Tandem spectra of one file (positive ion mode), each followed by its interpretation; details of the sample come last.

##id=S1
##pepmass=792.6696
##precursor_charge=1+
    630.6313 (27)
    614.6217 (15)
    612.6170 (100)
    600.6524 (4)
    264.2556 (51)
Tentative composition C48H90NO7+. tR 1409 s.

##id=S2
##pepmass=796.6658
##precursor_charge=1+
    634.6067 (31) [C45H78O+•]
    618.6340 (14)
    616.6046 (100) [C41H78NO2+]
    604.6381 (5) [C41H82NO+]
    264.2316 (4)
Probably HexCer 41:2;O2, C47H89NO8, as [M+H]+. Confidence 0.82. tR 1428 s.

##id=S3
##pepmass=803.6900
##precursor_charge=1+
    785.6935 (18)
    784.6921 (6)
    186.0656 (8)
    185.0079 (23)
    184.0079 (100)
Tentative composition C46H94N2O6P+. What was isolated is the M+2 isotope of that ion. tR 1436 s.

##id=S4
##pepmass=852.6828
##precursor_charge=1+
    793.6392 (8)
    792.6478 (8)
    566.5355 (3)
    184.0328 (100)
Composition C50H95NO7P+; not identified further. A better scan would help confirm this. tR 1443 s.

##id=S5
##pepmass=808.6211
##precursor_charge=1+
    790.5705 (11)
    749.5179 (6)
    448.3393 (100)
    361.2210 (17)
Composition C47H87NO7P+; not identified further. A better scan would help confirm this. tR 1447 s.

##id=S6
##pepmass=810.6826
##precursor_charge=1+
    751.6429 (5) [C46H87O7+ loss of C2H5NO]
    750.6315 (7)
    669.6915 (3)
    648.6932 (31)
    632.6777 (14)
    630.6923 (100) [C44H88N+]
    618.7070 (5)
    474.4226 (8)
    264.2948 (4)
Tentatively the lipid HexCer 42:2;O2 (C48H91NO8, [M+H]+). A better scan would help confirm this. Confidence 0.67. tR 1451 s.

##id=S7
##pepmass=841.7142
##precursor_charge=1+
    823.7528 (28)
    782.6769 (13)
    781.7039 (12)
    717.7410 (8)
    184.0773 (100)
Tentative composition C49H98N2O6P+. tR 1453 s.

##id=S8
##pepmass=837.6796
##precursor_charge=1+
    837.6813 (3) [precursor]
    778.6085 (42) [C44H86NNaO6P+ loss of C3H9N]
    654.6163 (100)
    146.9818 (10) [C2H5NaO4P+]
Probably SM 42:1;O2, C47H95N2O6P, as [M+Na]+. Confidence 0.83. tR 1458 s.

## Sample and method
Organism: Homo sapiens
Instrument: LTQ Velos ETD
Sample: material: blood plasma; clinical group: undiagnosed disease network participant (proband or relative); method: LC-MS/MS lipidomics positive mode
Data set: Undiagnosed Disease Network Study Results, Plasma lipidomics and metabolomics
